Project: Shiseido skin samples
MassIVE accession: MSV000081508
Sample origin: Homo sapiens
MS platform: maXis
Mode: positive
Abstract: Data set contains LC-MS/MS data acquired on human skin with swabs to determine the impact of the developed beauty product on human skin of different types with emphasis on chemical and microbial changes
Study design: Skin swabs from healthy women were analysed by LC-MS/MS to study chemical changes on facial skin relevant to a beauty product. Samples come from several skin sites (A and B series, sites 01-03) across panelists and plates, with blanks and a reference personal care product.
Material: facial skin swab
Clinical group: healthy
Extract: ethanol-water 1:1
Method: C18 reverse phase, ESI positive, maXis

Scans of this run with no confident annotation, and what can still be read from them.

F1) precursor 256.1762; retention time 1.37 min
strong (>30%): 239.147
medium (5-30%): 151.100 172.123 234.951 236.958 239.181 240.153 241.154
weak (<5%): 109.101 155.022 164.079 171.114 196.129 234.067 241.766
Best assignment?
Likely pentaethylene glycol, OCCOCCOCCOCCOCCO (C10H22O6, [M+NH4]+). A better scan would help confirm this.
Ranked candidates for C10H22O6 [M+NH4]+: 0.82 pentaethylene glycol, OCCOCCOCCOCCOCCO | 0.18 something else
Peak formulas, by exact mass: 109.101 C8H13+ | 239.147 C10H23O6+ loss of NH3

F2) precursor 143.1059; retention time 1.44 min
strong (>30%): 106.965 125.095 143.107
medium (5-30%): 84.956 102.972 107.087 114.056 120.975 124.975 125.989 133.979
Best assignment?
Composition C8H15O2+; not identified further. A better scan would help confirm this.

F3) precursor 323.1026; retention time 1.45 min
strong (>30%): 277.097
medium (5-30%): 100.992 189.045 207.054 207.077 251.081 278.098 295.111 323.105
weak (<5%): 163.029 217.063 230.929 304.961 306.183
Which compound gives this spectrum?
Tentative composition C18H15N2O4+. A better scan would help confirm this.
Peak formulas, by exact mass: 207.054 C13H7N2O+ | 207.077 C10H11N2O3+ | 251.081 C15H11N2O2+ loss of C3H4O2 | 277.097 C17H13N2O2+ loss of CH2O2 | 295.111 C17H15N2O3+ loss of CO | 323.105 precursor

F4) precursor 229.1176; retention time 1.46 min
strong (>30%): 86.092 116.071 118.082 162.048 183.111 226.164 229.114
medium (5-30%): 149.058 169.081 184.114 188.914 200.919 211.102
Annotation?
Neutral losses: CH2O2 to 183.111. By mass alone: 116.071 C5H10NO2+. No confident formula. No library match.

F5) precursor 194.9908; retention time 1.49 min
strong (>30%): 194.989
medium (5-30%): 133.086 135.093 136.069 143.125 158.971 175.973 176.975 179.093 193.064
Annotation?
Composition C6H4NaO6+; not identified further. A better scan would help confirm this.

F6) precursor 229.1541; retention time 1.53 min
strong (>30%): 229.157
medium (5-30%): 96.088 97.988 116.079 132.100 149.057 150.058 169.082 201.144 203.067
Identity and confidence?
Tentative composition C11H21N2O3+. A better scan would help confirm this.

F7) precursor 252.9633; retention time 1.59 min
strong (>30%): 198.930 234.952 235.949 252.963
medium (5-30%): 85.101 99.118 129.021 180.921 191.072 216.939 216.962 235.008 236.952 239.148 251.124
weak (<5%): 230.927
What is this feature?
Reads as inorganic or metal-containing ion.

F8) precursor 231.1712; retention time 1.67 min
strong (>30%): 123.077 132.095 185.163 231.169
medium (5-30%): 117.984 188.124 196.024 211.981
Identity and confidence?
C11H23N2O3+; most likely C11H22N2O3 as [M+H]+. No structure assigned. A better scan would help confirm this.
Ranked candidates for C11H22N2O3 [M+H]+: 0.25 2-(5-aminopentanoylamino)-4-methylpentanoic acid, CC(C)CC(NC(=O)CCCCN)C(=O)O | 0.04 Valylleucine, CC(C)CC(NC(=O)C(N)C(C)C)C(=O)O | 0.71 something else
Peak formulas, by exact mass: 123.077 C3H11N2O3+ | 185.163 C10H21N2O+ loss of CH2O2 | 231.169 precursor

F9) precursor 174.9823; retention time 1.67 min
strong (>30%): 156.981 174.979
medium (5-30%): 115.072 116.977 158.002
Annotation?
Reads as inorganic or metal-containing ion. A better scan would help confirm this.

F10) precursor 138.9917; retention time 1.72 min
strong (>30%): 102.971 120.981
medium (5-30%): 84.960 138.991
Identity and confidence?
Probably not a sample metabolite as such: calcium adduct ion, CaCH7O5+.

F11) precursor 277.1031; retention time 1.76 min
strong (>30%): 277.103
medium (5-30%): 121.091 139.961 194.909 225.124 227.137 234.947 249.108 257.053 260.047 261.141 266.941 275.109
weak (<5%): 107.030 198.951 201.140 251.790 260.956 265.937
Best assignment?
Tentative composition C10H22KO6+. Another ion of the same compound would help confirm this.

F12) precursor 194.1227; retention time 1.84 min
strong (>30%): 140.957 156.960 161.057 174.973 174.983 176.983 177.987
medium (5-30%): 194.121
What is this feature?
Reads as inorganic or metal-containing ion. A better scan would help confirm this.

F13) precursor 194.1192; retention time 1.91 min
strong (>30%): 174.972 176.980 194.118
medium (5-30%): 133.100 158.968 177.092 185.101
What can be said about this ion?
Reads as inorganic or metal-containing ion.

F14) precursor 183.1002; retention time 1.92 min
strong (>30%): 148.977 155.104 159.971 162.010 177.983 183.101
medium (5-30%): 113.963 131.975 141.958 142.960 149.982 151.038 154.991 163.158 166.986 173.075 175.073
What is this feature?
Tentative composition C10H15O3+. A better scan would help confirm this. Much of the strong signal is not assigned to this ion.

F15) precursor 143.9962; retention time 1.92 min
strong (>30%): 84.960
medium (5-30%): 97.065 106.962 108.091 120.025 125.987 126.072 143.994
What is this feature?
Reads as inorganic or metal-containing ion.
